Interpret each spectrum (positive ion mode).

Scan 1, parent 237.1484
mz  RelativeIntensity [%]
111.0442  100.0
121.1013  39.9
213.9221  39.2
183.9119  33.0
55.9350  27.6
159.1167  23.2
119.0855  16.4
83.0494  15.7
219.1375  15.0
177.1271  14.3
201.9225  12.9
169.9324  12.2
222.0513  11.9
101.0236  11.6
Small ions: 159.1167 C12H15+, 119.0855 C9H11+, 111.0442 C6H7O2+, 101.0236 C4H5O3+, 83.0494 C5H7O+. RT 197 s.

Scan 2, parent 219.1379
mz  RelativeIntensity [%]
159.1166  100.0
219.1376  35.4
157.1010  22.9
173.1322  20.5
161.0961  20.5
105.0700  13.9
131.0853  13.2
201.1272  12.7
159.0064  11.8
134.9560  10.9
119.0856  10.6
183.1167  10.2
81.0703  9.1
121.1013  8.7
Small ions: 157.1010 C12H13+, 131.0853 C10H11+, 119.0856 C9H11+, 105.0700 C8H9+, 81.0703 C6H9+. RT 197 s.

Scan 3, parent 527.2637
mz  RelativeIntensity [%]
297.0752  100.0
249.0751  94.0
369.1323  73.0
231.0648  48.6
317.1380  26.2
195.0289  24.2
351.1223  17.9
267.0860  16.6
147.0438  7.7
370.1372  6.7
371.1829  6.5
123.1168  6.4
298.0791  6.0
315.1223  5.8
Small ions: 123.1168 C9H15+. RT 204 s.

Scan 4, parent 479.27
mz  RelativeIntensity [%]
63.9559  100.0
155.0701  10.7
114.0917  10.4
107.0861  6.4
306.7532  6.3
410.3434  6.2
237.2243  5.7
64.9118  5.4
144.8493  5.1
Small ions: 155.0701 C8H11O3+, 114.0917 C6H12NO+, 107.0861 C8H11+. RT 209 s.

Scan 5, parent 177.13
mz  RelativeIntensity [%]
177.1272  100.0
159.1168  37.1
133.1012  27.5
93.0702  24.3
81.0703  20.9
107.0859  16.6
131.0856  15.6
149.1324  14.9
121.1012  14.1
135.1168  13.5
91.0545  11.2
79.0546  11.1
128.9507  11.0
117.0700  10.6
No confident match or formula. RT 215 s.

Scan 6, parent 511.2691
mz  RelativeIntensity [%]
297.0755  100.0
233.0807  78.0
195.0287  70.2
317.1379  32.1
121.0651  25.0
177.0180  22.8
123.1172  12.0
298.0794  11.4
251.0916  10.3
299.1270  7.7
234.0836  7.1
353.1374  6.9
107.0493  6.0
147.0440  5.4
Small ions: 123.1172 C9H15+, 121.0651 C8H9O+, 107.0493 C7H7O+. RT 235 s.

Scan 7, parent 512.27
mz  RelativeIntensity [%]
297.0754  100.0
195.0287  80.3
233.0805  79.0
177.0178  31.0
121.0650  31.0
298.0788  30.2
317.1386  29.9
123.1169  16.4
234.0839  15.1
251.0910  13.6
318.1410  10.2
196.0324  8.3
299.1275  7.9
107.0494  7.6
Small ions: 123.1169 C9H15+, 121.0650 C8H9O+, 107.0494 C7H7O+. RT 236 s.

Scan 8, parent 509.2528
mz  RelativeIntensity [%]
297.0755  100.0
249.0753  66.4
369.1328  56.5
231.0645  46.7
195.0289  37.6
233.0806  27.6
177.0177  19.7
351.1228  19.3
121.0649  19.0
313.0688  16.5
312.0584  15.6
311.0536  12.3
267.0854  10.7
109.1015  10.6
Small ions: 121.0649 C8H9O+, 109.1015 C8H13+. RT 244 s.

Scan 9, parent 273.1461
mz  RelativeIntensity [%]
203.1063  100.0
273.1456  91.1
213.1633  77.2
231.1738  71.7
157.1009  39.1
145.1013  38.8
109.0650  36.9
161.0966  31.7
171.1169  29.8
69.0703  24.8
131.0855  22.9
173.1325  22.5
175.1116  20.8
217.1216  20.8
Small ions: 173.1325 C13H17+, 145.1013 C11H13+, 131.0855 C10H11+, 109.0650 C7H9O+, 69.0703 C5H9+. RT 245 s.

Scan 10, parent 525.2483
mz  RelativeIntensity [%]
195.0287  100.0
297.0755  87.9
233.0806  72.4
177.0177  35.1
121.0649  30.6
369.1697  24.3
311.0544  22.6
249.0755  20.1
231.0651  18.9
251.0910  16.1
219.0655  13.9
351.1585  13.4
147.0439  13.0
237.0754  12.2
Small ions: 121.0649 C8H9O+. RT 246 s.

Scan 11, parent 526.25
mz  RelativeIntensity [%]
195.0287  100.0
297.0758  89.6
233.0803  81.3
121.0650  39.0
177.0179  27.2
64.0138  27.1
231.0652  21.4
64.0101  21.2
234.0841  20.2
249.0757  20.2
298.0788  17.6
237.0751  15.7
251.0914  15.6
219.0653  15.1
Tentative composition C30H37O8+. The selected precursor is its M+1 isotope peak. (p = 0.64). RT 247 s.

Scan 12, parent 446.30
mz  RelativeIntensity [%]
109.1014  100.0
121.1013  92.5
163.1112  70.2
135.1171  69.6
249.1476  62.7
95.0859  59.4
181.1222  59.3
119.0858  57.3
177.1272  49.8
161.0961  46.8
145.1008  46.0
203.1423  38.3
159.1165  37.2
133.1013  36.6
Small ions: 135.1171 C10H15+, 133.1013 C10H13+, 119.0858 C9H11+, 109.1014 C8H13+, 95.0859 C7H11+. RT 248 s.

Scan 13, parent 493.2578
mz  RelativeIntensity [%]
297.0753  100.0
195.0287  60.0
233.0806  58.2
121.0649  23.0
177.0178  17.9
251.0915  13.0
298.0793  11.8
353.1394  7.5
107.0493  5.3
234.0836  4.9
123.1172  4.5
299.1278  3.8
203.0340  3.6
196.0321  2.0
Small ions: 121.0649 C8H9O+, 107.0493 C7H7O+. RT 261 s.

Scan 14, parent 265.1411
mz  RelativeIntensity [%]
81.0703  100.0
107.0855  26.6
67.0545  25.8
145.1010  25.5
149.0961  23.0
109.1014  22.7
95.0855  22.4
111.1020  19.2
Small ions: 109.1014 C8H13+, 107.0855 C8H11+, 95.0855 C7H11+, 81.0703 C6H9+, 67.0545 C5H7+. RT 262 s.

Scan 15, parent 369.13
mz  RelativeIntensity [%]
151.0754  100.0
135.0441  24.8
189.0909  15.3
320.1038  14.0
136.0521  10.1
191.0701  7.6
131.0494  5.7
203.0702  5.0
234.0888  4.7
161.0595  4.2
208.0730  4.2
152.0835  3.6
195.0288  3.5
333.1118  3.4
Not annotated. RT 268 s.

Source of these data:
Species: Euphorbiaceae
Mass spectrometer: Q-Exactive Plus
Preparation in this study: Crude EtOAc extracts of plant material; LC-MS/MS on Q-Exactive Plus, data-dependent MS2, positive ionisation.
Extract: ethyl acetate
Method: Q-Exactive Plus, ddMS2, positive mode
Setting: New Caledonia
Material: plant crude extract
Title: New Caledonian Euphorbiaceae part2
MassIVE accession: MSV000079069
